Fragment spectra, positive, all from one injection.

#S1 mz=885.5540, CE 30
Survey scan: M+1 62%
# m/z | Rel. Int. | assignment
885.5608 | 16 | C55H73N4O6+ (precursor)
858.5610 | 26 | 
857.5577 | 65 | C54H73N4O5+ (loss of CO)
608.2599 | 203 | 
607.2559 | 793 | C35H35N4O6+
606.2487 | 275 | C35H34N4O6+•
580.2643 | 42 | 
579.2614 | 173 | C34H35N4O5+
549.2625 | 20 | 
548.2386 | 235 | 
547.2350 | 999 | C33H31N4O4+
546.2277 | 19 | 
533.2194 | 17 | 
519.2397 | 44 | C32H31N4O3+
Annotation: Ion C55H73N4O6+, likely [M+H]+ of C55H72N4O6; structure open. Likely class: Tetrapyrroles and derivatives. (p = 0.89). Eluted at 7.3 min.
Structure candidates for C55H72N4O6 [M+H]+, most likely first: C=CC1=C(C)C2=NC1=CC1=NC(=C(CC)C1=CO)C=c1[nH]c3c(c1C)C(=O)C(C(=O)OC)C=3C1=NC(=C2)C(C)C1CCC(=O)OCC=C(C)CCCC(C)CCCC(C)CCCC(C)C 30% | C=CC1=C(C)C2=NC1=CC1=NC(=CC3=NC4=C(C5=NC(=C2)C(C)C5CCC(=O)OCC=C(C)CCCC(C)CCCC(C)CCCC(C)C)C(O)(C(=O)OC)C(=O)C4=C3C)C(CC)=C1C 7% | C=CC1=C2C=C3N=C(C=c4[nH]c5c(c4C)C(=O)C(C(=O)OC)C=5C4=NC(=CC(=N2)C1=CO)C(C)C4CCC(=O)OCC=C(C)CCCC(C)CCCC(C)CCCC(C)C)C(CC)=C3C 4% | none of these 59%

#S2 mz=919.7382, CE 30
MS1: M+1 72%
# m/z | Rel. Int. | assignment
919.7407 | 999 | C57H100NaO7+ (precursor)
641.2896 | 34 | 
640.5006 | 95 | 
639.4971 | 337 | C39H68NaO5+
638.4854 | 108 | 
637.4816 | 356 | C39H66NaO5+
623.5032 | 96 | 
609.2588 | 31 | 
608.2587 | 41 | 
601.5204 | 106 | C39H69O4+
581.2668 | 42 | 
580.2655 | 45 | 
319.2252 | 241 | C18H32NaO3+
301.2144 | 72 | C18H30NaO2+
Annotation: Best ion formula, uncertain: C57H100NaO7+. Eluted at 7.3 min.

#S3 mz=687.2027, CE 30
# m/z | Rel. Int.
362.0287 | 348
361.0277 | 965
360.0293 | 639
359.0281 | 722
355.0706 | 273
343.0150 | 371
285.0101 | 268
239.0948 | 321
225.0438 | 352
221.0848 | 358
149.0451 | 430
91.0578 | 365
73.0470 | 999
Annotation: Reads as siloxane background ion. (p = 0.95) The spectrum may be mixed. Eluted at 7.3 min.

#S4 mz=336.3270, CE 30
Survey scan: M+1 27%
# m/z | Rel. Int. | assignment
319.3007 | 518 | C22H39O+ (loss of NH3)
301.2900 | 312 | C22H37+ (loss of H2O + NH3)
135.1179 | 312 | C10H15+
123.1168 | 392 | C9H15+
121.1017 | 300 | C9H13+
111.1172 | 286 | C8H15+
109.1014 | 733 | C8H13+
97.1014 | 716 | C7H13+
95.0857 | 908 | C7H11+
83.0857 | 822 | C6H11+
81.0701 | 999 | C6H9+
69.0700 | 759 | C5H9+
67.0546 | 498 | C5H7+
57.0701 | 394 | C4H9+
Annotation: A weak lead: FA 22:2 amide, C22H41NO, [M+H]+. (p = 0.61). Eluted at 7.3 min.

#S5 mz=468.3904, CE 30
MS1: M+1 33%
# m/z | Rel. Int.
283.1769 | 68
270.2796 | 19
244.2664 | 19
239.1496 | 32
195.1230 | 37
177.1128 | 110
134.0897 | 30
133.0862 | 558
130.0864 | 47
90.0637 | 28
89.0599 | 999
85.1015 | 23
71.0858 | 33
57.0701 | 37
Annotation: Ion C24H54NO7+, likely [M+NH4]+ of C24H50O7; structure open. Likely class: Organooxygen compounds. (p = 0.88). Eluted at 7.3 min.
Structure candidates for C24H50O7 [M+NH4]+, most likely first: Hexaethylene glycol monododecyl ether, CCCCCCCCCCCCOCCOCCOCCOCCOCCOCCO 15% | CCCCCCCCCCC(C)OCCOCCOCCOCCOCCOCCO (in silico) 5% | CCCCCCCC(CCCC)OCCOCCOCCOCCOCCOCCO 4% | none of these 76%

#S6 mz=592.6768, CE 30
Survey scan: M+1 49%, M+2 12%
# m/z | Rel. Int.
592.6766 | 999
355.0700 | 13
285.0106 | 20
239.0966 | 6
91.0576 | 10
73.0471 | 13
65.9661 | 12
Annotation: Reads as siloxane background ion. A better scan would help confirm this. (p = 0.93). Eluted at 7.3 min.

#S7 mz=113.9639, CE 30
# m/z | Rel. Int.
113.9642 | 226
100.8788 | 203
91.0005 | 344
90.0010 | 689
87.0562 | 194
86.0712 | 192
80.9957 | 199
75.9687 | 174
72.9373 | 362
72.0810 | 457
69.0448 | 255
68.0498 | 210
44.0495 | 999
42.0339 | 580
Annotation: No confident formula. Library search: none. Eluted at 7.3 min.

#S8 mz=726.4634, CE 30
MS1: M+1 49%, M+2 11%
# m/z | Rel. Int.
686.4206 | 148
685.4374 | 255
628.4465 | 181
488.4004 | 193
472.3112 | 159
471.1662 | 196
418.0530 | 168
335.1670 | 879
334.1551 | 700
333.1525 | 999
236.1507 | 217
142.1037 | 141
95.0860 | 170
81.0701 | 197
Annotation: Small ions: 95.0860 C7H11+, 81.0701 C6H9+. No confident formula. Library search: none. Eluted at 7.3 min.

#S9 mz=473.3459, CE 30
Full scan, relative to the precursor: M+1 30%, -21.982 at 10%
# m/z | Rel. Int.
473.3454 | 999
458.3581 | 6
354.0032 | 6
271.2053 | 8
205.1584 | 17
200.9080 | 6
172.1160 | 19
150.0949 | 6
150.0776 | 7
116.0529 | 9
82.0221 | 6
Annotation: Ion formula C24H50NaO7+; adduct and structure open. Another ion of the same compound would help confirm this. Eluted at 7.3 min.

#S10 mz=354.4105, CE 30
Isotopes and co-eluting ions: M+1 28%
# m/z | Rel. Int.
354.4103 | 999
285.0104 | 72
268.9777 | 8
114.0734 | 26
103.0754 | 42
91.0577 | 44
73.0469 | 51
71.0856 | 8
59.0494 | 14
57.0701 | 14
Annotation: Reads as siloxane background ion. (p = 0.95). Eluted at 7.3 min.

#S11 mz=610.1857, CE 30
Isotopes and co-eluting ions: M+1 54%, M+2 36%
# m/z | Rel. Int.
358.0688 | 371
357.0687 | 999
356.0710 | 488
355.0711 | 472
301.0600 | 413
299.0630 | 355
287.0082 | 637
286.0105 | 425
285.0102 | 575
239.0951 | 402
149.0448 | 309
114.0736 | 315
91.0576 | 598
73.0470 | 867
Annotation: Reads as siloxane background ion. A better scan would help confirm this. (p = 0.93). Eluted at 7.3 min.

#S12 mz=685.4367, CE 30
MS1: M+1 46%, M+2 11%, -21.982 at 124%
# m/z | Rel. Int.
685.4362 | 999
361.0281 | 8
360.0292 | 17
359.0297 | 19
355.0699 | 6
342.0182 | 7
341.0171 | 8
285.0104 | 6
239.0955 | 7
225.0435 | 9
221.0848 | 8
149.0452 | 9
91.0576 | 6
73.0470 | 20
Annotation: Reads as siloxane background ion. (p = 0.95). Eluted at 7.3 min.

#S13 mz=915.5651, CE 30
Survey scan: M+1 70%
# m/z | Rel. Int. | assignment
638.2696 | 233 | 
637.2663 | 952 | C36H37N4O7+
636.2589 | 203 | C36H36N4O7+•
635.4658 | 81 | C36H63N2O7+
610.2748 | 119 | 
609.2710 | 589 | C35H37N4O6+
608.2639 | 468 | 
607.2559 | 52 | C35H35N4O6+
578.2484 | 239 | 
577.2455 | 999 | C34H33N4O5+
550.2543 | 73 | 
549.2505 | 332 | C33H33N4O4+
548.2427 | 65 | 
317.2089 | 65 | 
Annotation: Best ion formula, uncertain: C56H75N4O7+. (p = 0.52). Eluted at 7.3 min.

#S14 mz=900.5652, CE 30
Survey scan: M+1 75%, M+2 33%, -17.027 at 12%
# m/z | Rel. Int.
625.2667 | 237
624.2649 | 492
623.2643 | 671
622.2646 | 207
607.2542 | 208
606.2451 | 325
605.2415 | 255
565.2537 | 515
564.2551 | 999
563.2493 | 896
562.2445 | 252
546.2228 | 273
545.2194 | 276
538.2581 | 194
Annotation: Best ion formula, uncertain: C55H74N5O6+. Another ion of the same compound would help confirm this. Eluted at 7.3 min.

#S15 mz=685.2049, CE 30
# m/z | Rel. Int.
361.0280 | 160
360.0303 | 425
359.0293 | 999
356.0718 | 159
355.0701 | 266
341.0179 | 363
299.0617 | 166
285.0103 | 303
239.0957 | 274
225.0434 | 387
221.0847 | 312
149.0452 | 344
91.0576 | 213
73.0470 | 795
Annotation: Reads as siloxane background ion. (p = 0.95) The spectrum may be mixed. Eluted at 7.3 min.

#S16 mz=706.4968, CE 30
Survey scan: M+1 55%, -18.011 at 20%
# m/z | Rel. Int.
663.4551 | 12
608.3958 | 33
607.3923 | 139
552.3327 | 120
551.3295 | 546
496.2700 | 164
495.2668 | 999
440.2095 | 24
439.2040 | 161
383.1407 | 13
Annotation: Candidate ion formulas, none certain: C44H69NO4P+ 0.25. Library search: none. Eluted at 7.3 min.

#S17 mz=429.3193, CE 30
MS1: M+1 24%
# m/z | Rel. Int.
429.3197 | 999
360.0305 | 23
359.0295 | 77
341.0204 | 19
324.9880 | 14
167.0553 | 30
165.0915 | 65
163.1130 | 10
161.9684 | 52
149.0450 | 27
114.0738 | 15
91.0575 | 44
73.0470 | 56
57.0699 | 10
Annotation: Ion formula C22H46NaO6+; adduct and structure open. Another ion of the same compound would help confirm this. Eluted at 7.3 min.

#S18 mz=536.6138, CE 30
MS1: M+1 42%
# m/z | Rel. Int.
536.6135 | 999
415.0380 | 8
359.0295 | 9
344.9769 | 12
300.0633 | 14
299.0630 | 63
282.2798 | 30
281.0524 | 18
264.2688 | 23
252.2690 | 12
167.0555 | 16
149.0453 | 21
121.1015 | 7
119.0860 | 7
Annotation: Small ions: 121.1015 C9H13+, 119.0860 C9H11+. No confident formula. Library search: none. Eluted at 7.3 min.

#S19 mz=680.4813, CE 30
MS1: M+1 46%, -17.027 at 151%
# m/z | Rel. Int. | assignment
663.4468 | 18 | 
608.3948 | 54 | 
607.3931 | 179 | C38H56O4P+ (loss of C4H11N)
552.3336 | 150 | 
551.4383 | 20 | 
551.3293 | 642 | C34H48O4P+
551.2177 | 18 | 
496.2698 | 153 | 
495.2666 | 999 | C30H40O4P+
439.2048 | 117 | C26H32O4P+
262.2537 | 22 | 
109.1019 | 22 | 
95.0858 | 29 | 
81.0698 | 32 | 
Annotation: Tentatively Tris(2,4-di-tert-butylphenyl)phosphate, CC(C)(C)c1ccc(OP(=O)(Oc2ccc(C(C)(C)C)cc2C(C)(C)C)Oc2ccc(C(C)(C)C)cc2C(C)(C)C)c(C(C)(C)C)c1 (C42H63O4P, [M+NH4]+). Likely class: Organic phosphoric acids and derivatives. (p = 0.61). Eluted at 7.3 min.
Structure candidates for C42H63O4P [M+NH4]+, most likely first: Tris(2,4-di-tert-butylphenyl)phosphate, CC(C)(C)c1ccc(OP(=O)(Oc2ccc(C(C)(C)C)cc2C(C)(C)C)Oc2ccc(C(C)(C)C)cc2C(C)(C)C)c(C(C)(C)C)c1 61% | none of these 39%

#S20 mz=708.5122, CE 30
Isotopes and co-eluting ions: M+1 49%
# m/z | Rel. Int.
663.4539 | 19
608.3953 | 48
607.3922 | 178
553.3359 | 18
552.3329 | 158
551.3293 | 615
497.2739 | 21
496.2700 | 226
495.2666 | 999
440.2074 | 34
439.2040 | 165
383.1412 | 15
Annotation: Candidate ion formulas, none certain: C44H71NO4P+ 0.20. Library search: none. Eluted at 7.3 min.

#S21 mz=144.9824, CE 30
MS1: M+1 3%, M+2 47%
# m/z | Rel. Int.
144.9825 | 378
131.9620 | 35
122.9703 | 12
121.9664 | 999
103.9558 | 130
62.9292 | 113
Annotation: Reads as inorganic or metal-containing ion. (p = 0.80). Eluted at 7.3 min.

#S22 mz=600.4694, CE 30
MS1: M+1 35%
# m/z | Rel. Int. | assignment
133.0864 | 387 | C6H13O3+
123.1169 | 211 | C9H15+
121.1013 | 212 | C9H13+
121.0649 | 270 | C8H9O+
109.1014 | 427 | C8H13+
107.0856 | 201 | C8H11+
95.0857 | 809 | C7H11+
93.0701 | 260 | C7H9+
89.0599 | 944 | C4H9O2+
83.0857 | 211 | C6H11+
81.0700 | 999 | C6H9+
71.0856 | 176 | C5H11+
69.0701 | 278 | C5H9+
67.0544 | 692 | C5H7+
Annotation: [M+NH4]+ of C30H62O10; a weak lead is Polidocanol, CCCCCCCCCCCCOCCOCCOCCOCCOCCOCCOCCOCCOCCO or something close to it. (p = 0.54). Eluted at 7.3 min.

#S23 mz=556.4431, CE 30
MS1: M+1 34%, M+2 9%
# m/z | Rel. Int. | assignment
284.2661 | 23 | 
283.2641 | 162 | C18H35O2+
177.1123 | 87 | C8H17O4+
133.0861 | 504 | C6H13O3+
130.0867 | 32 | 
117.0913 | 29 | 
97.1016 | 22 | 
90.0632 | 22 | 
89.0598 | 999 | C4H9O2+
87.0442 | 29 | 
85.1014 | 115 | C6H13+
73.0651 | 43 | C4H9O+
71.0857 | 148 | C5H11+
69.0701 | 27 | 
Annotation: [M+NH4]+ of C28H58O9; probably Octaethylene glycol monododecyl ether, CCCCCCCCCCCCOCCOCCOCCOCCOCCOCCOCCOCCO or a near isomer. (p = 0.72). Eluted at 7.3 min.
Structure candidates for C28H58O9 [M+NH4]+, most likely first: Octaethylene glycol monododecyl ether, CCCCCCCCCCCCOCCOCCOCCOCCOCCOCCOCCOCCO 72% | none of these 28%

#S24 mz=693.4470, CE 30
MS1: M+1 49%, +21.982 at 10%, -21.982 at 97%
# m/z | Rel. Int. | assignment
595.4702 | 614 | C37H64NaO4+ (loss of H3PO4)
574.4941 | 237 | 
573.4890 | 801 | 
495.2652 | 169 | 
262.2533 | 325 | 
135.1171 | 174 | C10H15+
121.1015 | 218 | C9H13+
120.9664 | 999 | 
109.1015 | 246 | C8H13+
95.0857 | 428 | C7H11+
93.0701 | 171 | C7H9+
85.1014 | 172 | C6H13+
83.0857 | 178 | C6H11+
81.0700 | 357 | C6H9+
Annotation: Ion formula C37H67NaO8P+; adduct and structure open. Likely class: Glycerophospholipids. (p = 0.98). Eluted at 7.3 min.

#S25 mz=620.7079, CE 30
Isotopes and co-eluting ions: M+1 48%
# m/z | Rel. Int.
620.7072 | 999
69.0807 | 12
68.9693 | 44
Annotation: Reads as inorganic or metal-containing ion. A better scan would help confirm this. (p = 0.78). Eluted at 7.3 min.

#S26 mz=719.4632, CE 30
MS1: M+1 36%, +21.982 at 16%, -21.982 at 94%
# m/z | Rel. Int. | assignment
622.4943 | 180 | C39H67NaO4+•
621.4879 | 748 | C39H66NaO4+ (loss of H3PO4)
600.5084 | 209 | 
599.5044 | 769 | 
263.2377 | 142 | C18H31O+
135.1174 | 144 | C10H15+
123.1168 | 185 | C9H15+
121.1010 | 179 | C9H13+
120.9664 | 999 | 
109.1012 | 254 | C8H13+
95.0858 | 538 | C7H11+
93.0700 | 143 | C7H9+
83.0857 | 143 | C6H11+
81.0700 | 554 | C6H9+
Annotation: Best ion formula, uncertain: C39H69NaO8P+. Likely class: Glycerophospholipids. (p = 0.90). Eluted at 7.3 min.

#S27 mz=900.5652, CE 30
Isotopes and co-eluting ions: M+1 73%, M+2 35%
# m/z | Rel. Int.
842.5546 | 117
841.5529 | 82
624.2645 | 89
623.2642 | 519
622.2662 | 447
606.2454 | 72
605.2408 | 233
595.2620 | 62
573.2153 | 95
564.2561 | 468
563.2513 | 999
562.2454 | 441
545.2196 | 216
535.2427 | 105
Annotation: Best ion formula, uncertain: C55H74N5O6+. Another ion of the same compound would help confirm this. Eluted at 7.3 min.

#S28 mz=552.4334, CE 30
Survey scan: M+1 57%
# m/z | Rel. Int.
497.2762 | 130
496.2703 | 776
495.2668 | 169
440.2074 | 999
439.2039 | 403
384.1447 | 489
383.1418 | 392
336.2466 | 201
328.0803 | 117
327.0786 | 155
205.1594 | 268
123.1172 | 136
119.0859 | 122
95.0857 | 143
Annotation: Small ions: 123.1172 C9H15+, 119.0859 C9H11+, 95.0857 C7H11+. No confident formula. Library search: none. Eluted at 7.3 min.

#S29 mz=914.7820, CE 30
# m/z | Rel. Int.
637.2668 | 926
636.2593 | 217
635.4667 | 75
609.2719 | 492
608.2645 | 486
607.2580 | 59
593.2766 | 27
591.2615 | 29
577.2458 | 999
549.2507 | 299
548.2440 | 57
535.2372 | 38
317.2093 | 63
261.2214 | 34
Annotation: Best ion formula, uncertain: C57H104NO7+. Some main peaks are unassigned, so the spectrum may be mixed. The spectrum may be mixed. Eluted at 7.3 min.

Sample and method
MS platform: Thermo Orbitrap Exploris 120
Group: psychrophile
Strain: isolate A40
Treatment: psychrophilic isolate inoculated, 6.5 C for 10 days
Material: sterilized milk culture
Method: positive ion mode
Sample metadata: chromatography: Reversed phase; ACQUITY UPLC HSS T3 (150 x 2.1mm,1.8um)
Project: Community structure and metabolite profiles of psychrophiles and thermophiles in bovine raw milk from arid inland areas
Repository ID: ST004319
